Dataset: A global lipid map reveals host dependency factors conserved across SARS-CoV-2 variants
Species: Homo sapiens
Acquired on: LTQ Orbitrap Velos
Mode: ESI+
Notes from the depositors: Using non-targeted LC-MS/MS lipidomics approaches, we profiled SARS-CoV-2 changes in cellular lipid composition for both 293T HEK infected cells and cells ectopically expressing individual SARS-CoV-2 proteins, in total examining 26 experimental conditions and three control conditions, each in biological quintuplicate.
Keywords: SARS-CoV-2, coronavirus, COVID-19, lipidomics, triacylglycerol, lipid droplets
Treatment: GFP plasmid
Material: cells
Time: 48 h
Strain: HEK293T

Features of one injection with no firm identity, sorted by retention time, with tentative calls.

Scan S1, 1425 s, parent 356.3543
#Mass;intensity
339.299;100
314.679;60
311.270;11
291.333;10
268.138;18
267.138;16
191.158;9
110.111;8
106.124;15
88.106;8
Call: Tentative composition C22H46NO2+. Much of the strong signal is not assigned to this ion.

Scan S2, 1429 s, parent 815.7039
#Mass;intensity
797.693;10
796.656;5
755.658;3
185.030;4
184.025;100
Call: Composition C47H96N2O6P+; not identified further.

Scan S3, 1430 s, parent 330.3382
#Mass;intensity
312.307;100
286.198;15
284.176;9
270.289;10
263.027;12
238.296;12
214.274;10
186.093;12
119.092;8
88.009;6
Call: Tentative composition C20H44NO2+. Much of the strong signal is not assigned to this ion.

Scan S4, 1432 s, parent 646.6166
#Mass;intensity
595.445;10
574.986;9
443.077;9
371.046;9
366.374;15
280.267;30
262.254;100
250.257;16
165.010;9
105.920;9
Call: Ion C42H80NO3+, likely [M+H]+ of C42H79NO3; structure open. This scan alone may not settle the call. Confidence 0.88.
Fragment ions: 262.254 C18H32N+

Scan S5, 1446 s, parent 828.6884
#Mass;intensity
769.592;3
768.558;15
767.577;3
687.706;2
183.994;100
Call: Tentative composition C48H95NO7P+. This scan alone may not settle the call.

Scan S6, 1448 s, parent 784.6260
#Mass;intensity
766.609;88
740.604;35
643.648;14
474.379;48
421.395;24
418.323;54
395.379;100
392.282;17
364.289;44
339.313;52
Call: Probably PE 40:1, C45H88NO8P, as [M+H-H2O]+.

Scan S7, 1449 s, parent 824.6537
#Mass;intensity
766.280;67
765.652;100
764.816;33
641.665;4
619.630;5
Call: Tentative composition C46H92NNaO7P+. Another ion of the same compound would help confirm this. Much of the strong signal is not assigned to this ion.

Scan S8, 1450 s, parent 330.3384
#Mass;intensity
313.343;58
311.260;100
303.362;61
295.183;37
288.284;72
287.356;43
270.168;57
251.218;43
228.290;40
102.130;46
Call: Tentative composition C20H44NO2+. Much of the strong signal is not assigned to this ion.

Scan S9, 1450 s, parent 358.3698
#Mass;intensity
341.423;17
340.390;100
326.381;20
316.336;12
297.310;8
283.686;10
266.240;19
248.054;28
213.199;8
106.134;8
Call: Composition C22H48NO2+; not identified further.

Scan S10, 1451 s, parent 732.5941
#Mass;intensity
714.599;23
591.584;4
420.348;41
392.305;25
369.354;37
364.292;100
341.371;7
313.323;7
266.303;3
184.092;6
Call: Tentative composition C41H83NO7P+. Confidence 0.79.
Fragment ions: 369.354 C27H45+

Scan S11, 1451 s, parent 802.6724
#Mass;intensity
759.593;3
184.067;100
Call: Composition C46H93NO7P+; not identified further. Class: Glycerophospholipids. This scan alone may not settle the call. Confidence 0.91.

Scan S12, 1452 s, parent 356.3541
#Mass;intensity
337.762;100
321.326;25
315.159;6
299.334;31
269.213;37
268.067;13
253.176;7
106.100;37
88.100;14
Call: Composition C22H46NO2+; not identified further. Much of the strong signal is not assigned to this ion.

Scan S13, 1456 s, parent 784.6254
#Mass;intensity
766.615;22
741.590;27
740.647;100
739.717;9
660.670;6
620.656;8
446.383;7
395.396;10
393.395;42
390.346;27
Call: Tentative composition C45H87NO7P+.

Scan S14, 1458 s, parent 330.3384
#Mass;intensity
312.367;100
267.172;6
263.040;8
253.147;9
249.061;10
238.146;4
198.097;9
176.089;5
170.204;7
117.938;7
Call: Tentative composition C20H44NO2+. Much of the strong signal is not assigned to this ion.

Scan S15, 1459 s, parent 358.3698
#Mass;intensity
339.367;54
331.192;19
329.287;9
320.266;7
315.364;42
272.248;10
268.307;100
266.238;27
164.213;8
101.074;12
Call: Tentative composition C22H48NO2+.
